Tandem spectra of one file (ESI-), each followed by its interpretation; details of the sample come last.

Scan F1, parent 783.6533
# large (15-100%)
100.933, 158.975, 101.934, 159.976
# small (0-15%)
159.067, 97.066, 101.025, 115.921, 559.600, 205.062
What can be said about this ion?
Formula: undetermined. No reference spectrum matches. The spectrum may be mixed. Elutes at 17.3 min. Energy setting: 30.

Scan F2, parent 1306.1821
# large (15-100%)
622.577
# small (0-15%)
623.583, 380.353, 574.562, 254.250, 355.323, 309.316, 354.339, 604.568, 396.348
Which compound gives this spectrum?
Best ion formula, uncertain: C80H157N2O10-. Much of the strong signal is not assigned to this ion. Elutes at 17.2 min. Energy setting: 30.

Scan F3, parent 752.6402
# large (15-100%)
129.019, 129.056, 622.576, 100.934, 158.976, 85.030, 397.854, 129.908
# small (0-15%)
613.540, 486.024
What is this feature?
Formula: undetermined. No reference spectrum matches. The spectrum may be mixed. Elutes at 17.3 min. Energy setting: 30.

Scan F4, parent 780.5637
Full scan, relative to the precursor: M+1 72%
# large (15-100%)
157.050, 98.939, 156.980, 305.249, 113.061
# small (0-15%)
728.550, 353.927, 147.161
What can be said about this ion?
Formula: undetermined. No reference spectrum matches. Elutes at 17.3 min. Energy setting: 30.

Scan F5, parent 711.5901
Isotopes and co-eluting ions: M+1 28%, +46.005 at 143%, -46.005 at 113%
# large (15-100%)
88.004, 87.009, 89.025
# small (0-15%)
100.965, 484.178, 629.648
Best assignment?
Formula candidates: C41H79N2O7-, score 0.18. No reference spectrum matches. Elutes at 17.3 min. Energy setting: 30.

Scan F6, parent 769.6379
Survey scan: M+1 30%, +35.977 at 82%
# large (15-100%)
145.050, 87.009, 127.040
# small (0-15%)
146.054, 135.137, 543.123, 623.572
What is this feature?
Formula: undetermined. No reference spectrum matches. Elutes at 17.2 min. Energy setting: 30.

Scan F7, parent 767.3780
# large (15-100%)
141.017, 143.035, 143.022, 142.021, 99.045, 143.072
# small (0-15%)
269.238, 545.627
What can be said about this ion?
Formula: undetermined. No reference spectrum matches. Elutes at 17.3 min. Energy setting: 30.

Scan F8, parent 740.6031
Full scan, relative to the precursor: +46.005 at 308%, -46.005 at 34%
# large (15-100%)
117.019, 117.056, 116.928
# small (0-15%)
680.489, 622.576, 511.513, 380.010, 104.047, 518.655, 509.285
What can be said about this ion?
Formula: undetermined. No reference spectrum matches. Elutes at 17.2 min. Energy setting: 30.

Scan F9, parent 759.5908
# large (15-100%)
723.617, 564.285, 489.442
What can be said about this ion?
Composition C44H84ClO7-; not identified further. Another ion of the same compound would help confirm this. Elutes at 17.3 min. Energy setting: 30.

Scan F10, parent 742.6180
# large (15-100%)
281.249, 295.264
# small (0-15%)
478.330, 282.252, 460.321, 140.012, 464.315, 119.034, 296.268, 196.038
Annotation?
Best ion formula, uncertain: C43H84NO8-. Another ion of the same compound would help confirm this. The spectrum may be mixed. Elutes at 17.3 min. Energy setting: 30.

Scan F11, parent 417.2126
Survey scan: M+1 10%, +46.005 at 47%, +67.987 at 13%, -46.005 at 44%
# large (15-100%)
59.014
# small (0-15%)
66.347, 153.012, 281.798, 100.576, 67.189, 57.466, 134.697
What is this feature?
Composition C20H33O9-; not identified further. A better scan would help confirm this. Elutes at 17.3 min. Energy setting: 30.

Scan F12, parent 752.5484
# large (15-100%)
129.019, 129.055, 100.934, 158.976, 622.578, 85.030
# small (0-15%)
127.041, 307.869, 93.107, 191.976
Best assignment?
Formula: undetermined. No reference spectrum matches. The spectrum may be mixed. Elutes at 17.2 min. Energy setting: 30.

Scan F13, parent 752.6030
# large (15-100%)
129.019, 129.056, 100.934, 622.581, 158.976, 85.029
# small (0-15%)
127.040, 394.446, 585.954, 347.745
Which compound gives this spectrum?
Peaks explained: 129.056 C6H9O3-, 129.019 C5H5O4-, 127.040 C6H7O3-, 85.029 C4H5O2-. Best ion formula, uncertain: C44H82NO8-. The spectrum may be mixed. Elutes at 17.2 min. Energy setting: 30.

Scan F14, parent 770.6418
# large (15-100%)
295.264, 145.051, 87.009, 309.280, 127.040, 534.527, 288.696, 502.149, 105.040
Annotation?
Formula: undetermined. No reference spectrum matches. Elutes at 17.3 min. Energy setting: 30.

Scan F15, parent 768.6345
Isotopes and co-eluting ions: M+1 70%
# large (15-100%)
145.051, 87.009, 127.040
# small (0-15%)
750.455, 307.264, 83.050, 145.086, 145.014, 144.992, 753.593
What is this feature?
Formula: undetermined. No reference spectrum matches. Elutes at 17.2 min. Energy setting: 30.

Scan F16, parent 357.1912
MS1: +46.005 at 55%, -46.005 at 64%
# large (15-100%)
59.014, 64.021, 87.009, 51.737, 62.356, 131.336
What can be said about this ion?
Peaks explained: 87.009 C3H3O3-, 59.014 C2H3O2-. Composition C18H29O7-; not identified further. Much of the strong signal is not assigned to this ion. Elutes at 17.3 min. Energy setting: 30.

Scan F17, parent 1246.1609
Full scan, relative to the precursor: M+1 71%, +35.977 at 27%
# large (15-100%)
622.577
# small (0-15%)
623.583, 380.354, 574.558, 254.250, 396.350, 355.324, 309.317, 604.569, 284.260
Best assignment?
Best ion formula, uncertain: C78H153N2O8-. Much of the strong signal is not assigned to this ion. Elutes at 17.2 min. Energy setting: 30.

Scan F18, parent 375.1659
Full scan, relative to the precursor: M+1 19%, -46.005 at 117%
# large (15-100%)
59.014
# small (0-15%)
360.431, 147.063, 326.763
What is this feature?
Best ion formula, uncertain: C17H27O9-. A better scan would help confirm this. Elutes at 17.3 min. Energy setting: 30.

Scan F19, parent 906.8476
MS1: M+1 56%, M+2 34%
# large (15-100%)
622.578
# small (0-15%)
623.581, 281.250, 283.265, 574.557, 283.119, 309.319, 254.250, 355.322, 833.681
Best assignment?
Best ion formula, uncertain: C57H112NO6-. A better scan would help confirm this. Elutes at 17.2 min. Energy setting: 30.

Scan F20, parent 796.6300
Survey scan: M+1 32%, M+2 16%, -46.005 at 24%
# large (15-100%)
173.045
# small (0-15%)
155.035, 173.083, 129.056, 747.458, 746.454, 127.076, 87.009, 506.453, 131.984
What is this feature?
Formula: undetermined. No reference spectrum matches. Elutes at 17.2 min. Energy setting: 30.

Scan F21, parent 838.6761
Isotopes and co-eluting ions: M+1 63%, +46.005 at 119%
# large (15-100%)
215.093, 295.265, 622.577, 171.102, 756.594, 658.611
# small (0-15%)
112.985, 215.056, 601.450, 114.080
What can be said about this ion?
Formula: undetermined. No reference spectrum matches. Elutes at 17.3 min. Energy setting: 30.

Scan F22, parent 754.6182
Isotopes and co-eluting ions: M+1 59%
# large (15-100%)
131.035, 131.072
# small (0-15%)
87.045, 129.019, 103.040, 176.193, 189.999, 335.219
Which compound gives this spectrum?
Best ion formula, uncertain: C44H84NO8-. Another ion of the same compound would help confirm this. Elutes at 17.2 min. Energy setting: 30.

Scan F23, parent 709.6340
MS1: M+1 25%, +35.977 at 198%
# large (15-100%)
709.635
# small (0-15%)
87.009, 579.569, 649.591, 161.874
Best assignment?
Best ion formula, uncertain: C44H85O6-. Elutes at 17.2 min. Energy setting: 30.

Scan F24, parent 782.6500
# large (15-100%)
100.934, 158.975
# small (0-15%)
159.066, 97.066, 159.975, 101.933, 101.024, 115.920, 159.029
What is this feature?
Formula: undetermined. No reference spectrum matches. The spectrum may be mixed. Elutes at 17.2 min. Energy setting: 30.

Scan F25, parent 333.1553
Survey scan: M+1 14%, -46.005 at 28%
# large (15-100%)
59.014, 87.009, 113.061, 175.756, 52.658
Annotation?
Best ion formula, uncertain: C15H25O8-. Elutes at 17.3 min. Energy setting: 30.

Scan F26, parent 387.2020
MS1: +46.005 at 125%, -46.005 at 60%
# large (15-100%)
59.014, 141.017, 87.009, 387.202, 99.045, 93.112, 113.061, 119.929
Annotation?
Fragments: 113.061 C6H9O2-, 99.045 C5H7O2-, 87.009 C3H3O3-, 59.014 C2H3O2-. Best ion formula, uncertain: C19H31O8-. Elutes at 17.3 min. Energy setting: 30.

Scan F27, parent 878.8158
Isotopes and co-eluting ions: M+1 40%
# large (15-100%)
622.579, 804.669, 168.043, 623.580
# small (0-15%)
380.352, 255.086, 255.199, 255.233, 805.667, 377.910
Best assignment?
Best ion formula, uncertain: C55H108NO6-. A better scan would help confirm this. Elutes at 17.3 min. Energy setting: 30.

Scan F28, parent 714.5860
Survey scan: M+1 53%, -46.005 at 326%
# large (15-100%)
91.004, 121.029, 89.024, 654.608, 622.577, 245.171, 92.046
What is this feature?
Best ion formula, uncertain: C41H80NO8-. Another ion of the same compound would help confirm this. Elutes at 17.2 min. Energy setting: 30.

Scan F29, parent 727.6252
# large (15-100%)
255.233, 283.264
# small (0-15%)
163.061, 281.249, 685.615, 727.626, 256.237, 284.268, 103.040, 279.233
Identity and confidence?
Formula candidates: C47H83O5-, score 0.30. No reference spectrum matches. The spectrum may be mixed. Elutes at 17.3 min. Energy setting: 30.

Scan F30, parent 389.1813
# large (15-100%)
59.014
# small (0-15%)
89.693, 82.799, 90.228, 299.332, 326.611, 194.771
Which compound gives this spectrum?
Best ion formula, uncertain: C18H29O9-. The spectrum may be mixed. Elutes at 17.2 min. Energy setting: 30.

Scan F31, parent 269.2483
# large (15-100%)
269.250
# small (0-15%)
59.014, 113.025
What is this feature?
Composition C17H33O2-; not identified further. A better scan would help confirm this. The spectrum may be mixed. Elutes at 17.3 min. Energy setting: 30.

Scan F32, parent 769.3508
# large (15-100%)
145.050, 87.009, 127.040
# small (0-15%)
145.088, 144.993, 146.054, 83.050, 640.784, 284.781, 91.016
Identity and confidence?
Formula: undetermined. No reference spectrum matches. Elutes at 17.3 min. Energy setting: 30.

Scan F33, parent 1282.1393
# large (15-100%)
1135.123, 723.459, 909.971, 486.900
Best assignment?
Best ion formula, uncertain: C78H154ClN2O8-. Another ion of the same compound would help confirm this. Elutes at 17.2 min. Energy setting: 30.

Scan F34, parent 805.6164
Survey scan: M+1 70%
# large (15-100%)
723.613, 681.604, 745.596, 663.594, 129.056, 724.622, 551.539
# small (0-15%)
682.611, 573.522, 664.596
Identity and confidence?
Mass differences fit C2H4O2 to 745.596. Formula: undetermined. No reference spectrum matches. Elutes at 17.2 min. Energy setting: 30.

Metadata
Organism or sample type: Caenorhabditis elegans
Instrument: Thermo Orbitrap ID-X Tribrid
This injection: material: whole worms (day 1 adults); time: day 1 adult; medium: NGM plates with OP50, 51 mM NaCl; genotype: osm-8(dr170) ptr-23(dr180) double mutant; method: negative mode lipidomics, C18; sample source: C.Elegans tissue
Title: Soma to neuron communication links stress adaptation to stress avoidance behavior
